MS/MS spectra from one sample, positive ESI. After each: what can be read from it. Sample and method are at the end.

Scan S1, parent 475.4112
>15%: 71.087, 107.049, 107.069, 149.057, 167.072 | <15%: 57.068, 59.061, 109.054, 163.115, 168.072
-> Fragments with one fitting formula: 107.069 C4H11O3+, 71.087 C5H11+, 59.061 C2H7N2+, 57.068 C4H9+. Formula: undetermined. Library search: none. Retention 22.2 min.

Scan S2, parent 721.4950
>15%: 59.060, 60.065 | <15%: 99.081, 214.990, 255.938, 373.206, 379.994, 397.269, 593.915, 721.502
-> Fragments with one fitting formula: 99.081 C6H11O+, 59.060 C2H7N2+. Formula: undetermined. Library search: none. Retention 22.2 min.

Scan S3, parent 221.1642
>15%: 77.038 [C6H5+ loss of C7H16N2O], 91.054 [C7H7+ loss of C6H14N2O] | <15%: 50.027, 59.048 [C3H7O+ loss of C10H14N2], 91.080, 123.079 [C8H11O+ loss of C5H10N2], 129.103 [C6H13N2O+ loss of C7H8], 130.086, 163.075, 204.139 [C13H18NO+ loss of NH3]
-> Likely formula C13H20N2O ([M+H]+, ion C13H21N2O+). (p = 0.84). Retention 22.8 min.

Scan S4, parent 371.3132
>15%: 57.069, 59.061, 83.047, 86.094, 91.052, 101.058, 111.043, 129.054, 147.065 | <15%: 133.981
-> Fragments with one fitting formula: 86.094 C5H12N+, 59.061 C2H7N2+, 57.069 C4H9+. Formula: undetermined. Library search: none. Retention 22.8 min.

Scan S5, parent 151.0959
>15%: 45.033 [C2H5O+ loss of C4H10O3] | <15%: 54.017, 59.049 [C3H7O+ loss of C3H8O3], 79.053 [C6H7+ loss of H8O4], 84.043, 89.058 [C4H9O2+ loss of C2H6O2], 91.055, 122.071, 124.076, 125.059
-> Likely formula C6H14O4 ([M+H]+, ion C6H15O4+). (p = 0.89). Retention 24.2 min.
Structure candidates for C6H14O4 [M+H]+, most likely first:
  Triethylene glycol, OCCOCCOCCO, p=36%
  other, p=64%

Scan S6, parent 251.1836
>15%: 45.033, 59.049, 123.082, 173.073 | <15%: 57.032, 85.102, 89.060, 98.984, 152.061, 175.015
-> Fragments with one fitting formula: 89.060 C4H9O2+, 85.102 C6H13+, 59.049 C3H7O+, 45.033 C2H5O+. Candidate ion formulas, none certain: C12H27O5+ (score 0.42, explains 51%). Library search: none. Retention 24.4 min.

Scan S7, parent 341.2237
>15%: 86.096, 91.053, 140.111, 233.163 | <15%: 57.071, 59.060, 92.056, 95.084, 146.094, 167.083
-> Fragments with one fitting formula: 86.096 C5H12N+, 59.060 C2H7N2+, 57.071 C4H9+. Candidate ion formulas, none certain: C21H29N2O2+ (score 0.10, explains 76%). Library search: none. Retention 27.5 min.

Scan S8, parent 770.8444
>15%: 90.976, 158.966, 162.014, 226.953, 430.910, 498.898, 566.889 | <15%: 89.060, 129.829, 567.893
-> Fragments with one fitting formula: 89.060 C4H9O2+. Formula: undetermined. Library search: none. Retention 27.6 min.

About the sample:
Organism: Nepenthes x ventrata
MS platform: Bruker Daltonics maXis series
Preparation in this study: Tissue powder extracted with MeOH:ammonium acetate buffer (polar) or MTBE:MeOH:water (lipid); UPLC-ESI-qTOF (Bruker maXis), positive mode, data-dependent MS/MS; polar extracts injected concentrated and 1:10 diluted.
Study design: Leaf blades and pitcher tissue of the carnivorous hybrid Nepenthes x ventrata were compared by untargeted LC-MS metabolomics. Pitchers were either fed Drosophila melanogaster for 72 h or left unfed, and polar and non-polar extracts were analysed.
Material: pitcher tissue
Treatment: fed Drosophila melanogaster
Time: 72 h
Extract: non-polar (MTBE)
Method: diluted 1:10 injection, positive mode
Study: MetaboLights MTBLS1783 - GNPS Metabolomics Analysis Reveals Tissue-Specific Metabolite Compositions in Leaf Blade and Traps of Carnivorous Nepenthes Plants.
Tags: GNPS Metabolomics MetaboLights
MassIVE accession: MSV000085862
